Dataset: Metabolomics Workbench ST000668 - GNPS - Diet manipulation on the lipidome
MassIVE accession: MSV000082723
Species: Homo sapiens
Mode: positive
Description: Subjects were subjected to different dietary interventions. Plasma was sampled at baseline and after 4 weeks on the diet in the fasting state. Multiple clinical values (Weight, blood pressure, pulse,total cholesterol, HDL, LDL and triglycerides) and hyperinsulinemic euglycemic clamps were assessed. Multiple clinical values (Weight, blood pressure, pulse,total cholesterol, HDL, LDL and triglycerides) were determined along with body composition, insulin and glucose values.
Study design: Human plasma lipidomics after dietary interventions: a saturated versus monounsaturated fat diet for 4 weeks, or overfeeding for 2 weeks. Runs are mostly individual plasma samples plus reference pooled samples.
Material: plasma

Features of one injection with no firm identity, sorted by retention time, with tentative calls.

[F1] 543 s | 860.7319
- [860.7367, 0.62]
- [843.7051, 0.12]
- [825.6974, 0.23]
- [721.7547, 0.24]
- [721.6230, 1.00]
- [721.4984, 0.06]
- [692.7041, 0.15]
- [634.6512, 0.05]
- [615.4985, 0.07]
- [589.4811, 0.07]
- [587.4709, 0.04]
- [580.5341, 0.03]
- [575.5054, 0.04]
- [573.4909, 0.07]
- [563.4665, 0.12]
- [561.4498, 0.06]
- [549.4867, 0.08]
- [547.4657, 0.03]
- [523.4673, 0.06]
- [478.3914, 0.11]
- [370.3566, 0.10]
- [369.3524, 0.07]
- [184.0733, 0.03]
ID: Ion formula probably C53H98NO7+. This scan alone may not settle the call.
Assigned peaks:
860.7367: precursor
843.7051: C53H95O7+ loss of NH3
825.6974: C53H93O6+ loss of H2O + NH3
721.6230: C44H83NO6+•
634.6512: C42H84NO2+
615.4985: C39H67O5+
589.4811: C37H65O5+
573.4909: C37H65O4+
563.4665: C35H63O5+
561.4498: C35H61O5+
549.4867: C35H65O4+
478.3914: C29H52NO4+
369.3524: C27H45+

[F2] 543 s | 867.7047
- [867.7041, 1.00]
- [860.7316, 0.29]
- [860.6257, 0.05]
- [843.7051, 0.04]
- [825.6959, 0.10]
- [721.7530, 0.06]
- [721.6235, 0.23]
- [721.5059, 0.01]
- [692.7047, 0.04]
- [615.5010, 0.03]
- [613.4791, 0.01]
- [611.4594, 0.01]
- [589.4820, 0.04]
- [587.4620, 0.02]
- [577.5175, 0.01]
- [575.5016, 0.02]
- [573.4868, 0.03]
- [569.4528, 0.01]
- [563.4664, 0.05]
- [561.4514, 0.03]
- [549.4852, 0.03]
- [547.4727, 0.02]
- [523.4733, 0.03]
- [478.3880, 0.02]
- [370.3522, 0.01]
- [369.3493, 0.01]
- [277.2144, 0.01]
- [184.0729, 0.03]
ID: Ion C53H96NaO7+, likely [M+Na]+ of C53H96O7; structure open. This ion alone may not settle the call.
Assigned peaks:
867.7041: precursor
615.5010: C39H67O5+
587.4620: C35H64NaO5+
523.4733: C33H63O4+
184.0729: C9H12O4+•

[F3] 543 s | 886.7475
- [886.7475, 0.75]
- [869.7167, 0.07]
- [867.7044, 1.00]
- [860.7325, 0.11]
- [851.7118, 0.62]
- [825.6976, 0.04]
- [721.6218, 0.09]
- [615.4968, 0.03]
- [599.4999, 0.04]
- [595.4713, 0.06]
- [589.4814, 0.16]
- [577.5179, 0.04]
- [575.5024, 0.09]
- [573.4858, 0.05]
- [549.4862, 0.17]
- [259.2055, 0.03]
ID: Composition C55H100NO7+; not identified further. Likely class: Glycerolipids. This scan alone may not settle the call.
Assigned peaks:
886.7475: precursor
860.7325: C53H98NO7+ loss of C2H2
851.7118: C55H95O6+ loss of H2O + NH3
825.6976: C53H93O6+ loss of C2H7NO
599.4999: C39H67O4+
589.4814: C37H65O5+
575.5024: C37H67O4+
573.4858: C37H65O4+
549.4862: C35H65O4+

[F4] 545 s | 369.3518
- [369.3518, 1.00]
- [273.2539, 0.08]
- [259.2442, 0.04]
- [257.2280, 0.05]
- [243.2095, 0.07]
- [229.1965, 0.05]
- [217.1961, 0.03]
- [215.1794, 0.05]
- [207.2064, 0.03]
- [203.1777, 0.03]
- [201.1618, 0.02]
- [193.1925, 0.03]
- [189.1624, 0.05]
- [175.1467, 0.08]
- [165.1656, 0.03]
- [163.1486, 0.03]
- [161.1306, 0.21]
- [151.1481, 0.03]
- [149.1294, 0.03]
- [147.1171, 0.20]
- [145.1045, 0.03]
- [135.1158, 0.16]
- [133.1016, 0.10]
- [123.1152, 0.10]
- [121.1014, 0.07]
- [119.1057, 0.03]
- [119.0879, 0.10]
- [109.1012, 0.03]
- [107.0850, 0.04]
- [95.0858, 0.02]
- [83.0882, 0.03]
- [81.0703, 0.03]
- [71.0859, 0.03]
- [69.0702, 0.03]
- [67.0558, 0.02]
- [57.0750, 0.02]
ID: Composition C27H45+; not identified further. This scan alone may not settle the call.

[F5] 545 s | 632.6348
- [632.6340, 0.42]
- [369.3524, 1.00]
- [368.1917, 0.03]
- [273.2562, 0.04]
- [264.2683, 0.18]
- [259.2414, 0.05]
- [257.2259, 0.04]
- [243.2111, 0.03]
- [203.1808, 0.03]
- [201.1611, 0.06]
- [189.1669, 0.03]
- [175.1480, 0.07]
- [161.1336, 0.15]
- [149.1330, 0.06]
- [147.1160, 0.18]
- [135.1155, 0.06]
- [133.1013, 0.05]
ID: Ion formula probably C42H82NO2+. Some main peaks are unassigned, so the spectrum may be mixed.

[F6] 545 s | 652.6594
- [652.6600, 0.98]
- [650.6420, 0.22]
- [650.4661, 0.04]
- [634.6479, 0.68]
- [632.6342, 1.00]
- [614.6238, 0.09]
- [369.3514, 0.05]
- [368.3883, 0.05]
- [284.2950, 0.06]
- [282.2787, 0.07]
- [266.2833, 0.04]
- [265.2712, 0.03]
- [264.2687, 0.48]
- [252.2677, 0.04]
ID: Composition C42H86NO3+; not identified further.

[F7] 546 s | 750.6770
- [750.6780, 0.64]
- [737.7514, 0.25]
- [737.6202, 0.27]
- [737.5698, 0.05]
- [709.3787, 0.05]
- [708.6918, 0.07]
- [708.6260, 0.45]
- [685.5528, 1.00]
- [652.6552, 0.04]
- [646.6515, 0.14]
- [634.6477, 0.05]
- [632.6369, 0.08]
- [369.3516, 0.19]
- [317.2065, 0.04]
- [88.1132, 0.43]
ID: Ion formula probably C50H88NO3+.

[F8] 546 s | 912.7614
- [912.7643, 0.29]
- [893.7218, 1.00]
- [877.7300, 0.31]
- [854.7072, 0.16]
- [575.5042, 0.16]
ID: Composition C57H102NO7+; not identified further. This scan alone may not settle the call. Some main peaks are unassigned, so the spectrum may be mixed.
